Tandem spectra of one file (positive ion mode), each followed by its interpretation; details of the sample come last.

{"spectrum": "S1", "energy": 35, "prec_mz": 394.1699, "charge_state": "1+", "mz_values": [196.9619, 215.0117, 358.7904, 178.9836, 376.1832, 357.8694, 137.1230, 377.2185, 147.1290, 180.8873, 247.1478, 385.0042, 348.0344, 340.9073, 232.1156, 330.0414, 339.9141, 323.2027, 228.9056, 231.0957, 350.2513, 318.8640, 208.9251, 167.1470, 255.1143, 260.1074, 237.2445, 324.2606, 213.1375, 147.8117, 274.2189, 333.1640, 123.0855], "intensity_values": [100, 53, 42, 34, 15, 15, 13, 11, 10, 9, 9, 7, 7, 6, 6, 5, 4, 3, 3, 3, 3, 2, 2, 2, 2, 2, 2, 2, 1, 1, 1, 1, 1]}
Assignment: Tentative composition C16H28NO10+. This scan alone may not settle the call. Some main peaks are unassigned, so the spectrum may be mixed. Retention 26.9 min.

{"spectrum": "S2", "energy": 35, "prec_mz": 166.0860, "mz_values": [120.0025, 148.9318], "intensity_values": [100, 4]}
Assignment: Tentative composition C9H12NO2+. Some main peaks are unassigned, so the spectrum may be mixed. The spectrum may be mixed. Retention 28.7 min.

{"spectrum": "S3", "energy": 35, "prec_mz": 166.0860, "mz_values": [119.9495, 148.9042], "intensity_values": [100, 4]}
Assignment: The ion is C9H12NO2+. This scan alone may not settle the call. Some main peaks are unassigned, so the spectrum may be mixed. The spectrum may be mixed. Retention 28.7 min.

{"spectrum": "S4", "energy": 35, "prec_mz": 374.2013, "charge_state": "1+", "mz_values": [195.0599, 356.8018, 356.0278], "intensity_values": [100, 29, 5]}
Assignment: Tentative composition C14H32NO10+. Another ion of the same compound would help confirm this. Retention 28.7 min.

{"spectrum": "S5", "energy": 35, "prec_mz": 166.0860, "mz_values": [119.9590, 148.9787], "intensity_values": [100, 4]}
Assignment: Tentative composition C9H12NO2+. This scan alone may not settle the call. Some main peaks are unassigned, so the spectrum may be mixed. Retention 28.8 min.

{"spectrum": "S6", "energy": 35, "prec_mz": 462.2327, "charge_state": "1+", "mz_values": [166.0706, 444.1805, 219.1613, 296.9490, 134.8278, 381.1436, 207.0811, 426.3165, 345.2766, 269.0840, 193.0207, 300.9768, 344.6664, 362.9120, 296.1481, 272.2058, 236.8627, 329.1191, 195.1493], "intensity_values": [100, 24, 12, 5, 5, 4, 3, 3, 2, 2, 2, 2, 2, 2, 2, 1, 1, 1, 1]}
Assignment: Candidate ion formulas, none certain: C21H36NO10+, score 0.50. Retention 29.0 min.

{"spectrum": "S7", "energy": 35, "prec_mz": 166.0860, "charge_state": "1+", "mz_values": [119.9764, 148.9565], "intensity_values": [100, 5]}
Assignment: Tentative composition C9H12NO2+. This scan alone may not settle the call. Some main peaks are unassigned, so the spectrum may be mixed. The spectrum may be mixed. Retention 29.1 min.

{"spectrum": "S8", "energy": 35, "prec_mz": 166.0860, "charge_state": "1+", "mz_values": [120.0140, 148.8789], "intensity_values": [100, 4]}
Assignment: Tentative composition C9H12NO2+. Some main peaks are unassigned, so the spectrum may be mixed. Retention 29.1 min.

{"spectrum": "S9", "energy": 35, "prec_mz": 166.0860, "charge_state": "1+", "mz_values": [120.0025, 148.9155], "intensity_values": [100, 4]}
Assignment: Tentative composition C9H12NO2+. This scan alone may not settle the call. Some main peaks are unassigned, so the spectrum may be mixed. The spectrum may be mixed. Retention 29.2 min.

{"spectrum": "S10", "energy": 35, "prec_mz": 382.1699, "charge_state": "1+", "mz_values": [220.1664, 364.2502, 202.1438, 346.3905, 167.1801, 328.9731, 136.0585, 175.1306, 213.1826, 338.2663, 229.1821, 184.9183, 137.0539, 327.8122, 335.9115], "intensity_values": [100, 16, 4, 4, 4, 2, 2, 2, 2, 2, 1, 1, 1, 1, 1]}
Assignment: Candidate ion formulas, none certain: C15H28NO10+, score 0.39. Retention 29.3 min.

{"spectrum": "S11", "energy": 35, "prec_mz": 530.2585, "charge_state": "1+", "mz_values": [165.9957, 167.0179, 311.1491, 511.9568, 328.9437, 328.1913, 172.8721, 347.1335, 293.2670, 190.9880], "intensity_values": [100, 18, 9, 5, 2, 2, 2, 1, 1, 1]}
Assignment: No confident match or formula. Retention 29.5 min.

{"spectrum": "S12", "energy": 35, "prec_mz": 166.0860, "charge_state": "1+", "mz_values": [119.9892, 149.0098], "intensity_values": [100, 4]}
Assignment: Tentative composition C9H12NO2+. This scan alone may not settle the call. Some main peaks are unassigned, so the spectrum may be mixed. Retention 29.5 min.

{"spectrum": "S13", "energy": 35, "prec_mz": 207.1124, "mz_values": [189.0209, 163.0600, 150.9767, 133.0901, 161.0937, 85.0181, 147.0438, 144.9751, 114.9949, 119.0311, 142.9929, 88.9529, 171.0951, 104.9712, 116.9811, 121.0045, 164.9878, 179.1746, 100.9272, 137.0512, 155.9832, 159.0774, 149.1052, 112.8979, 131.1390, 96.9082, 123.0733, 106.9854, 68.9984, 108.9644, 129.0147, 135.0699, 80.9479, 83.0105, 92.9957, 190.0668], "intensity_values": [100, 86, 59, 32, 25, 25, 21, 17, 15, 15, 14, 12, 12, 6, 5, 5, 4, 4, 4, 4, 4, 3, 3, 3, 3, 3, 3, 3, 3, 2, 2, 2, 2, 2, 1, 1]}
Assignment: Tentative composition C11H15N2O2+. Another ion of the same compound would help confirm this. Some main peaks are unassigned, so the spectrum may be mixed. Retention 29.5 min.

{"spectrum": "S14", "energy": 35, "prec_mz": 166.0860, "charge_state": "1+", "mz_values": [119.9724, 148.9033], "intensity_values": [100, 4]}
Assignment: Tentative composition C9H12NO2+. This scan alone may not settle the call. Some main peaks are unassigned, so the spectrum may be mixed. The spectrum may be mixed. Retention 29.5 min.

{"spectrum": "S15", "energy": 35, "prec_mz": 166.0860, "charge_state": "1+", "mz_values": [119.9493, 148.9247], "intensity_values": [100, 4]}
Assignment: Tentative composition C9H12NO2+. Some main peaks are unassigned, so the spectrum may be mixed. Retention 29.6 min.

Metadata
Listed for the study as a whole: Petroselinum crispum, blank sample
Instrument: LTQ-FT (Thermo Fisher Scientific)
Sample: cultivar: Paramount; organism: Petroselinum crispum; treatment: greenhouse grown; tissue: shoot
Title: LC-MS analysis of parsley
Accession: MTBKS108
